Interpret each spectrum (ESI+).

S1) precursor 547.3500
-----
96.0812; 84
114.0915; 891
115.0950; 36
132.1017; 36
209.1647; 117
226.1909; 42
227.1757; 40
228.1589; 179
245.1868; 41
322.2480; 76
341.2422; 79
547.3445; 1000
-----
Fragments with one fitting formula: 114.0915 C6H12NO+, 96.0812 C6H10N+. Formula: undetermined. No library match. RT 164 s.

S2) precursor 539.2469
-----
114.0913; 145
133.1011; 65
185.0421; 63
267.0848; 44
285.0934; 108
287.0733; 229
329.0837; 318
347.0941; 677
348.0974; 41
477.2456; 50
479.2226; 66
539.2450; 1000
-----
Fragments with one fitting formula: 114.0913 C6H12NO+. Formula: undetermined. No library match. RT 165 s.

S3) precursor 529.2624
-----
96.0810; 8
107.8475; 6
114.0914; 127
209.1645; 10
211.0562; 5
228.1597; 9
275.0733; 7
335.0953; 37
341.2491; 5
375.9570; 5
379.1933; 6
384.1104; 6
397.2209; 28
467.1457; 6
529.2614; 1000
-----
Fragments with one fitting formula: 114.0914 C6H12NO+, 96.0810 C6H10N+. Formula: undetermined. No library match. RT 165 s.

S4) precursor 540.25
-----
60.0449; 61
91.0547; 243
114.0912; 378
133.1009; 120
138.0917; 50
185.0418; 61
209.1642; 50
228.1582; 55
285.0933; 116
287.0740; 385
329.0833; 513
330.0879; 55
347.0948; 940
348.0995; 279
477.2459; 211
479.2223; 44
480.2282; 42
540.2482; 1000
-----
Tentative composition C25H40NaO11+. The selected precursor is its M+1 isotope peak. Confidence 0.85. RT 166 s.

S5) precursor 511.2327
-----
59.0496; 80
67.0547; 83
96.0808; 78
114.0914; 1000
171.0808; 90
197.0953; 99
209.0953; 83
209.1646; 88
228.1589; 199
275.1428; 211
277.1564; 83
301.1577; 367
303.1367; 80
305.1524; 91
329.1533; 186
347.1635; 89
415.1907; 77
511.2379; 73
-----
Fragments with one fitting formula: 114.0914 C6H12NO+, 96.0808 C6H10N+, 67.0547 C5H7+, 59.0496 C3H7O+. Formula: undetermined. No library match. RT 166 s.

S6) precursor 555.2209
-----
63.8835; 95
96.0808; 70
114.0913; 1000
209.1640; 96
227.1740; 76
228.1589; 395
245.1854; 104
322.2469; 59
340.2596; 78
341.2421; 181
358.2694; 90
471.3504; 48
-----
Fragments with one fitting formula: 114.0913 C6H12NO+, 96.0808 C6H10N+. Formula: undetermined. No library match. RT 167 s.

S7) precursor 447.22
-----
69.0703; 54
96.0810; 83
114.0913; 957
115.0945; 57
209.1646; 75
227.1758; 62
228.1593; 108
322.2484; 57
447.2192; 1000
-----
Fragments with one fitting formula: 114.0913 C6H12NO+, 96.0810 C6H10N+, 69.0703 C5H9+. Formula: undetermined. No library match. RT 167 s.

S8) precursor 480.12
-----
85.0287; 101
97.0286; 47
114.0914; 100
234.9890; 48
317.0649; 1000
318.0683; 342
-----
Tentative composition C22H23O12+. The selected precursor is its M+1 isotope peak. Confidence 0.80. RT 168 s.

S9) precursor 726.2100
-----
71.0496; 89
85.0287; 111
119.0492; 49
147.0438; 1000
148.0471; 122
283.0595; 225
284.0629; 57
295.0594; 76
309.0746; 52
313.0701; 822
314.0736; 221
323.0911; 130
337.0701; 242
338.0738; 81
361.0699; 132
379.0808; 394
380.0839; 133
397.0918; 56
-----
Ion C36H37O16+, likely [M+H]+ of C36H36O16; structure open. Class: Flavonoids. The selected precursor is its M+1 isotope peak. Confidence 0.83. RT 176 s.

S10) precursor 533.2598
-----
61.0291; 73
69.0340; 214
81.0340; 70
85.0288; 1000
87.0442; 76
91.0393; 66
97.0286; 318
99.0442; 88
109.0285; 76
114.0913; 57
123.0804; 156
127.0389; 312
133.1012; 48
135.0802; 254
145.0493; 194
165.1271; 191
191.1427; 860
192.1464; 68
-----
Fragments with one fitting formula: 135.0802 C9H11O+, 127.0389 C6H7O3+, 123.0804 C8H11O+, 114.0913 C6H12NO+, 109.0285 C6H5O2+, 99.0442 C5H7O2+, 97.0286 C5H5O2+, 91.0393 C3H7O3+, 87.0442 C4H7O2+, 85.0288 C4H5O2+, 81.0340 C5H5O+, 69.0340 C4H5O+. Formula: undetermined. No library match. RT 176 s.

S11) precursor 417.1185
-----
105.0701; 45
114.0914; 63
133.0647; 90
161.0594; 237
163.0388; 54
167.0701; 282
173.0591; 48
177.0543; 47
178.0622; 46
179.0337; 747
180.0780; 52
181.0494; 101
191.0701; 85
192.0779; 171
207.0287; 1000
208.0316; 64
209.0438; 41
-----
Fragments with one fitting formula: 114.0914 C6H12NO+. Formula: undetermined. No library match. RT 177 s.

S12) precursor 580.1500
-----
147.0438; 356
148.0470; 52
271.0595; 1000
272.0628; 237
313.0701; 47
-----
Formula: undetermined. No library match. RT 178 s.

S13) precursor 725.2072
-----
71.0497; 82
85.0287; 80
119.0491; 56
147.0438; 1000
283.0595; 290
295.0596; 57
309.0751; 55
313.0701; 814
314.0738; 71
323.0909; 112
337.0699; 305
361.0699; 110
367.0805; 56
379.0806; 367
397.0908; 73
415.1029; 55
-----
Fragments with one fitting formula: 85.0287 C4H5O2+, 71.0497 C4H7O+. Formula: undetermined. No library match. RT 178 s.

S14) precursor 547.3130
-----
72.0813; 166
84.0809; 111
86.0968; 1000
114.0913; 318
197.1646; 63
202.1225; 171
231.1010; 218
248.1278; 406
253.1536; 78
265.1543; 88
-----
Fragments with one fitting formula: 114.0913 C6H12NO+, 86.0968 C5H12N+, 84.0809 C5H10N+, 72.0813 C4H10N+. Formula: undetermined. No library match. RT 183 s.

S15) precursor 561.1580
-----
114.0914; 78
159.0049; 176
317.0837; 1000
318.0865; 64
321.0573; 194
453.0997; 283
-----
Fragments with one fitting formula: 114.0914 C6H12NO+. Formula: undetermined. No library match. RT 184 s.

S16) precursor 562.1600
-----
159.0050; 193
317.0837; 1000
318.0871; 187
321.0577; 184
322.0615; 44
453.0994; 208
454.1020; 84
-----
Ion C25H30NaO13+, likely [M+Na]+ of C25H30O13; structure open. The selected precursor is its M+1 isotope peak. Confidence 0.85. RT 184 s.

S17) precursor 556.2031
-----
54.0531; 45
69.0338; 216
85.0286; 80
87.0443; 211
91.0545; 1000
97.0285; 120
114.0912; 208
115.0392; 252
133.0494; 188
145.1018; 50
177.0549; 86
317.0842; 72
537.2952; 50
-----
Fragments with one fitting formula: 115.0392 C5H7O3+, 114.0912 C6H12NO+, 97.0285 C5H5O2+, 91.0545 C7H7+, 87.0443 C4H7O2+, 85.0286 C4H5O2+, 69.0338 C4H5O+. Formula: undetermined. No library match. RT 185 s.

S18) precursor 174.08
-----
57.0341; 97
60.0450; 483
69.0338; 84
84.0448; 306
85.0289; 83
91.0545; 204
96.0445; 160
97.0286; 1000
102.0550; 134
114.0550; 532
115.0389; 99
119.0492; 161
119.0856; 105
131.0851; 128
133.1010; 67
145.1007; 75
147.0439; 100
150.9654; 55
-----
Formula: undetermined. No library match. RT 185 s.

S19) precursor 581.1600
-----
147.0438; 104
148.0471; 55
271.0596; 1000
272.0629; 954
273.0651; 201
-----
Formula: undetermined. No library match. RT 192 s.

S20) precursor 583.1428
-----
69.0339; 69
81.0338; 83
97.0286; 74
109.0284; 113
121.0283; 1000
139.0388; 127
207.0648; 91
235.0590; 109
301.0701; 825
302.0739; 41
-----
Fragments with one fitting formula: 139.0388 C7H7O3+, 109.0284 C6H5O2+, 97.0286 C5H5O2+, 81.0338 C5H5O+, 69.0339 C4H5O+. Formula: undetermined. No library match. RT 198 s.

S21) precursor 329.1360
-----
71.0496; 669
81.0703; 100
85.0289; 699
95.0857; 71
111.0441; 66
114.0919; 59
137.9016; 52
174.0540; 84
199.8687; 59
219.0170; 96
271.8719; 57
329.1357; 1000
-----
Fragments with one fitting formula: 114.0919 C6H12NO+, 111.0441 C6H7O2+, 95.0857 C7H11+, 85.0289 C4H5O2+, 81.0703 C6H9+, 71.0496 C4H7O+. Formula: undetermined. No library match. RT 206 s.

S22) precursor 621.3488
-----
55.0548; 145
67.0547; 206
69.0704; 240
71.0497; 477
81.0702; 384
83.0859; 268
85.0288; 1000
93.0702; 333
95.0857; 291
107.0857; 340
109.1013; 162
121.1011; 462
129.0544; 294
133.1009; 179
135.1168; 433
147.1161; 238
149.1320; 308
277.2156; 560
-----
Fragments with one fitting formula: 129.0544 C6H9O3+, 109.1013 C8H13+, 107.0857 C8H11+, 95.0857 C7H11+, 93.0702 C7H9+, 85.0288 C4H5O2+, 83.0859 C6H11+, 81.0702 C6H9+, 71.0497 C4H7O+, 69.0704 C5H9+, 67.0547 C5H7+, 55.0548 C4H7+. Formula: undetermined. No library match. RT 206 s.

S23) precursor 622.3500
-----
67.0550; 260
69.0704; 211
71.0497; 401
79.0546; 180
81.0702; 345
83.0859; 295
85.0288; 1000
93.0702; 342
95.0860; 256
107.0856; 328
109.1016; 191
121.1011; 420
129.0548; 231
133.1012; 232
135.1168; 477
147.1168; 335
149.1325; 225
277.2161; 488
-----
Fragments with one fitting formula: 149.1325 C11H17+, 147.1168 C11H15+, 129.0548 C6H9O3+, 109.1016 C8H13+, 107.0856 C8H11+, 95.0860 C7H11+, 93.0702 C7H9+, 85.0288 C4H5O2+, 83.0859 C6H11+, 81.0702 C6H9+, 79.0546 C6H7+, 71.0497 C4H7O+, 69.0704 C5H9+. Formula: undetermined. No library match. RT 207 s.

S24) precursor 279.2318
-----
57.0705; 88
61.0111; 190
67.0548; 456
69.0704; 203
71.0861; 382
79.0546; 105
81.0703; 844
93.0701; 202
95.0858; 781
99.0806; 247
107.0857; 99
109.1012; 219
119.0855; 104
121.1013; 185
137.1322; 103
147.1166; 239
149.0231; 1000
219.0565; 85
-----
Fragments with one fitting formula: 147.1166 C11H15+, 137.1322 C10H17+, 119.0855 C9H11+, 109.1012 C8H13+, 107.0857 C8H11+, 99.0806 C6H11O+, 95.0858 C7H11+, 93.0701 C7H9+, 81.0703 C6H9+, 79.0546 C6H7+, 71.0861 C5H11+, 69.0704 C5H9+, 67.0548 C5H7+, 57.0705 C4H9+. Formula: undetermined. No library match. RT 218 s.

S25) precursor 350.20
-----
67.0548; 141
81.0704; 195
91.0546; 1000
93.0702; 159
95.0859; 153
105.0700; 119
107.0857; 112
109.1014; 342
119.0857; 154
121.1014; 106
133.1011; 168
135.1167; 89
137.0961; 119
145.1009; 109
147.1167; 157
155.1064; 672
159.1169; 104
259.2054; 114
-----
Fragments with one fitting formula: 159.1169 C12H15+, 155.1064 C9H15O2+, 147.1167 C11H15+, 145.1009 C11H13+, 137.0961 C9H13O+, 119.0857 C9H11+, 109.1014 C8H13+, 107.0857 C8H11+, 105.0700 C8H9+, 95.0859 C7H11+, 93.0702 C7H9+, 91.0546 C7H7+, 81.0704 C6H9+, 67.0548 C5H7+. Formula: undetermined. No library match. RT 259 s.

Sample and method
Organism: Euphorbiaceae
Mass spectrometer: Q-Exactive Plus
Study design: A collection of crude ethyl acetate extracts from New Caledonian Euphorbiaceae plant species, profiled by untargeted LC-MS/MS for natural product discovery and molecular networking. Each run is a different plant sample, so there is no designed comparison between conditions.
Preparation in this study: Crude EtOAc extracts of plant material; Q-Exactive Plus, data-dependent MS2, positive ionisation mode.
Material: plant crude extract
Method: Q-Exactive Plus, ddMS2, positive mode
Extract: ethyl acetate
Setting: New Caledonia
Data set: New Caledonian Euphorbiaceae part1
Tags: euphorbiaceae, new-caledonia
